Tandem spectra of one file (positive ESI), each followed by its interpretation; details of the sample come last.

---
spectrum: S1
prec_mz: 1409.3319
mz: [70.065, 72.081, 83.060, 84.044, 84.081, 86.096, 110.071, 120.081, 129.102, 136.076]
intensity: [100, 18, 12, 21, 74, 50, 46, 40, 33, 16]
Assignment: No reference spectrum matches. Formula: undetermined. Low-mass fragments fit 136.076 C8H10NO+, 129.102 C6H13N2O+, 120.081 C8H10N+, 110.071 C5H8N3+, 86.096 C5H12N+, 84.081 C5H10N+, 84.044 C4H6NO+, 83.060 C4H7N2+, 72.081 C4H10N+, 70.065 C4H8N+. Often a marker: 136.076 (tyrosine immonium), 120.081 (phenylalanine immonium), 110.071 (histidine immonium); isomers are possible. Observed at 5.7 min.

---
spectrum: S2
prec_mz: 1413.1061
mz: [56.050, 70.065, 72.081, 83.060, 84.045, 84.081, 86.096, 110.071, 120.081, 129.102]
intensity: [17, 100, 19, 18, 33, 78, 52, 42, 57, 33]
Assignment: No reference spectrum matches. Formula: undetermined. Low-mass fragments fit 129.102 C6H13N2O+, 120.081 C8H10N+, 110.071 C5H8N3+, 86.096 C5H12N+, 84.081 C5H10N+, 84.045 C4H6NO+, 83.060 C4H7N2+, 72.081 C4H10N+, 70.065 C4H8N+, 56.050 C3H6N+. Often a marker: 120.081 (phenylalanine immonium), 110.071 (histidine immonium), 86.096 (leucine or isoleucine immonium); isomers are possible. Observed at 5.8 min.

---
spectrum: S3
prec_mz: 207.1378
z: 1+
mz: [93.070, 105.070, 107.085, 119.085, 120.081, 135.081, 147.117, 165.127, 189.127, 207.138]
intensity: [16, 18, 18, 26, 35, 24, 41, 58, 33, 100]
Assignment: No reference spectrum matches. Formula: undetermined. Mass differences fit H2O to 189.127, C2H2O to 165.127, C2H4O2 to 147.117. Low-mass fragments fit 165.127 C11H17O+, 147.117 C11H15+, 135.081 C9H11O+, 119.085 C9H11+, 107.085 C8H11+, 105.070 C8H9+, 93.070 C7H9+. Observed at 6.0 min.

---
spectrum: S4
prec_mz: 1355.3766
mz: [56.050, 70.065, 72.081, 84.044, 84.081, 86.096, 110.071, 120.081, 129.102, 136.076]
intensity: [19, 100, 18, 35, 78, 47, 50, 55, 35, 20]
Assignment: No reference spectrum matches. Formula: undetermined. Low-mass fragments fit 136.076 C8H10NO+, 129.102 C6H13N2O+, 120.081 C8H10N+, 110.071 C5H8N3+, 86.096 C5H12N+, 84.081 C5H10N+, 84.044 C4H6NO+, 72.081 C4H10N+, 70.065 C4H8N+, 56.050 C3H6N+. Often a marker: 136.076 (tyrosine immonium), 120.081 (phenylalanine immonium), 110.071 (histidine immonium); isomers are possible. Observed at 5.7 min.

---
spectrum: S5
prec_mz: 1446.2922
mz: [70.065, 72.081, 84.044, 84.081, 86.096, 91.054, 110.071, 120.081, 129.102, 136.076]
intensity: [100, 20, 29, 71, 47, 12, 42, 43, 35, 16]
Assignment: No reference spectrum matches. Formula: undetermined. Low-mass fragments fit 136.076 C8H10NO+, 129.102 C6H13N2O+, 120.081 C8H10N+, 110.071 C5H8N3+, 91.054 C7H7+, 86.096 C5H12N+, 84.081 C5H10N+, 84.044 C4H6NO+, 72.081 C4H10N+, 70.065 C4H8N+. Often a marker: 136.076 (tyrosine immonium), 120.081 (phenylalanine immonium), 110.071 (histidine immonium); isomers are possible. Observed at 5.7 min.

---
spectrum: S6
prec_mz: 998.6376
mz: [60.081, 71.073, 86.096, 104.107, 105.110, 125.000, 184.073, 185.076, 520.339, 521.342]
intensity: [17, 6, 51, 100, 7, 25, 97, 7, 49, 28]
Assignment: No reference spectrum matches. Formula: undetermined. Low-mass fragments fit 104.107 C5H14NO+, 86.096 C5H12N+, 60.081 C3H10N+. Often a marker: 104.107 (choline); isomers are possible. Observed at 7.3 min.

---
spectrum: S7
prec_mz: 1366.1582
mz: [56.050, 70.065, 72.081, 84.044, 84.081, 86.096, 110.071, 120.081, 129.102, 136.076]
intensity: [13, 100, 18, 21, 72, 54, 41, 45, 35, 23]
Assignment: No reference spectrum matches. Formula: undetermined. Low-mass fragments fit 136.076 C8H10NO+, 129.102 C6H13N2O+, 120.081 C8H10N+, 110.071 C5H8N3+, 86.096 C5H12N+, 84.081 C5H10N+, 84.044 C4H6NO+, 72.081 C4H10N+, 70.065 C4H8N+, 56.050 C3H6N+. Often a marker: 136.076 (tyrosine immonium), 120.081 (phenylalanine immonium), 110.071 (histidine immonium); isomers are possible. Observed at 5.7 min.

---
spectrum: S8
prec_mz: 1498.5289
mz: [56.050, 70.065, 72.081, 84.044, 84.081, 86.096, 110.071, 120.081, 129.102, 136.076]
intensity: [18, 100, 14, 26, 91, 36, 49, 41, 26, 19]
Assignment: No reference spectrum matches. Formula: undetermined. Low-mass fragments fit 136.076 C8H10NO+, 129.102 C6H13N2O+, 120.081 C8H10N+, 110.071 C5H8N3+, 86.096 C5H12N+, 84.081 C5H10N+, 84.044 C4H6NO+, 72.081 C4H10N+, 70.065 C4H8N+, 56.050 C3H6N+. Often a marker: 136.076 (tyrosine immonium), 120.081 (phenylalanine immonium), 110.071 (histidine immonium); isomers are possible. Observed at 6.0 min.

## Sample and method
Organism or sample type: Mus musculus
MS platform: Q Exactive
Material: blood serum
Extract: 70% methanol
Project: BAAT knockout mouse metabolome
MassIVE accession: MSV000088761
